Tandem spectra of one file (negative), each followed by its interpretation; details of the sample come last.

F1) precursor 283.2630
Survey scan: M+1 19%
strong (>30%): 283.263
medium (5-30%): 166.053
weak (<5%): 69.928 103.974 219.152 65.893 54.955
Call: Ion formula probably C18H35O2-. Eluted at 16.2 min. Energy setting: 35.

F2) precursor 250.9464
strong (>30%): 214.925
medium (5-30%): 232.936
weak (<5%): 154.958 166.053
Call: Reads as inorganic or metal-containing ion. Estimated probability 0.80. Eluted at 16.5 min. Energy setting: 35.

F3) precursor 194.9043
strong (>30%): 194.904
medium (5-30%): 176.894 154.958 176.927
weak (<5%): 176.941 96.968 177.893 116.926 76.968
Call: Reads as inorganic or metal-containing ion. Estimated probability 0.80. Eluted at 15.8 min. Energy setting: 35.

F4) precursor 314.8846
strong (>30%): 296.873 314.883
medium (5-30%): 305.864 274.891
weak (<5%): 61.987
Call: Reads as inorganic or metal-containing ion. This scan alone may not settle the call. Estimated probability 0.78. Eluted at 16.2 min. Energy setting: 35.

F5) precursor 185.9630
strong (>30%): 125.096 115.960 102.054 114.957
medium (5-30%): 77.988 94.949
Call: Reads as inorganic or metal-containing ion. Estimated probability 0.80. Eluted at 16.4 min. Energy setting: 35.

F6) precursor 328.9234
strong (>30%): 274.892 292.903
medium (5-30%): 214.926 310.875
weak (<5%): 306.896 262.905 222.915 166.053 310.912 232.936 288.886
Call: Reads as inorganic or metal-containing ion. Estimated probability 0.80. Eluted at 16.1 min. Energy setting: 35.

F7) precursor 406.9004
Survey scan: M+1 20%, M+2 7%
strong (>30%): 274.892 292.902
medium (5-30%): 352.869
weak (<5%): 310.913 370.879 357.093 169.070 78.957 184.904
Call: Reads as inorganic or metal-containing ion. Estimated probability 0.80. Eluted at 16.4 min. Energy setting: 35.

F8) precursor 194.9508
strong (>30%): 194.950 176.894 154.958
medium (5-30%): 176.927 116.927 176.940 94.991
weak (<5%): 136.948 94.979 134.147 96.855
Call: Reads as inorganic or metal-containing ion. Estimated probability 0.80. The spectrum may be mixed. Eluted at 15.9 min. Energy setting: 35.

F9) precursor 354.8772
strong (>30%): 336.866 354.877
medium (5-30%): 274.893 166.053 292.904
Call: Reads as inorganic or metal-containing ion. Estimated probability 0.80. Eluted at 15.9 min. Energy setting: 35.

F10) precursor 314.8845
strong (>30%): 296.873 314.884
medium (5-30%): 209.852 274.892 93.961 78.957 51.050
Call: Reads as inorganic or metal-containing ion. This scan alone may not settle the call. Estimated probability 0.78. Eluted at 15.8 min. Energy setting: 35.

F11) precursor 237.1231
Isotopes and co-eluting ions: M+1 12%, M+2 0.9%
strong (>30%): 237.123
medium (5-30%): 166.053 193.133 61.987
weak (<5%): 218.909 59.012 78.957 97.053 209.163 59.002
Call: Ion formula probably C12H17N2O3-. This scan alone may not settle the call. Eluted at 15.9 min. Energy setting: 35.

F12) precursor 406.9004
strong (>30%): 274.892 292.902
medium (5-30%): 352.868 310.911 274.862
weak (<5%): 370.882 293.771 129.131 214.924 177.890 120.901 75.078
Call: Reads as inorganic or metal-containing ion. Estimated probability 0.80. Eluted at 16.0 min. Energy setting: 35.

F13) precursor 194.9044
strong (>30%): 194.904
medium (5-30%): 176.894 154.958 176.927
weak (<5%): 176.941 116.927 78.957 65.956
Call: Reads as inorganic or metal-containing ion. Estimated probability 0.80. Eluted at 16.2 min. Energy setting: 35.

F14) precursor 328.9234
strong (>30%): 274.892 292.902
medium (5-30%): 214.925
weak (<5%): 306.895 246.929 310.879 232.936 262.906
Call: Reads as inorganic or metal-containing ion. Estimated probability 0.80. Eluted at 16.5 min. Energy setting: 35.

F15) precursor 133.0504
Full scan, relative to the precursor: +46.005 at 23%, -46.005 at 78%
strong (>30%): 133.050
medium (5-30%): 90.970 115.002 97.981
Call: Ion formula probably C5H9O4-. Eluted at 16.2 min. Energy setting: 35.

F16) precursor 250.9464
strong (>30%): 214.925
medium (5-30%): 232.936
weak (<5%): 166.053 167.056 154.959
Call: Reads as inorganic or metal-containing ion. Estimated probability 0.80. Eluted at 16.1 min. Energy setting: 35.

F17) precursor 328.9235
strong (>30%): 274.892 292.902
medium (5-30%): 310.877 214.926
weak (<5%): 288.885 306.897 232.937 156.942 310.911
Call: Reads as inorganic or metal-containing ion. Estimated probability 0.80. Eluted at 15.7 min. Energy setting: 35.

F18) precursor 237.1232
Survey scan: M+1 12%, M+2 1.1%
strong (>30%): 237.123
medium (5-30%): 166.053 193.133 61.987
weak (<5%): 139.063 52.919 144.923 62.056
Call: Ion formula probably C12H17N2O3-. This scan alone may not settle the call. Eluted at 16.3 min. Energy setting: 35.

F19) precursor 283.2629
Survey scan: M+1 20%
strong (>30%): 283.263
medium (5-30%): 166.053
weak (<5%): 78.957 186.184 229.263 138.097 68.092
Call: Ion formula probably C18H35O2-. Eluted at 15.8 min. Energy setting: 35.

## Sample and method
Species: Mus musculus
Mass spectrometer: Thermo Q Exactive Orbitrap
Study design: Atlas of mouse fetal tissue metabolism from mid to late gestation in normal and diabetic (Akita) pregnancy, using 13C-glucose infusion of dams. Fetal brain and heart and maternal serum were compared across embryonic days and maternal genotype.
Preparation in this study: Tissue homogenized in 80% methanol by bead mill, serum extracted with methanol, dried and reconstituted in 50% acetonitrile; ZIC-pHILIC UHPLC on Q Exactive Orbitrap, polarity switching.
Treatment: 13C-glucose infusion of dam for 3 hours
Health: diabetic pregnancy (hyperglycemic)
Material: fetal brain
Genotype: Akita diabetic dam
Time: embryonic day 15
Title: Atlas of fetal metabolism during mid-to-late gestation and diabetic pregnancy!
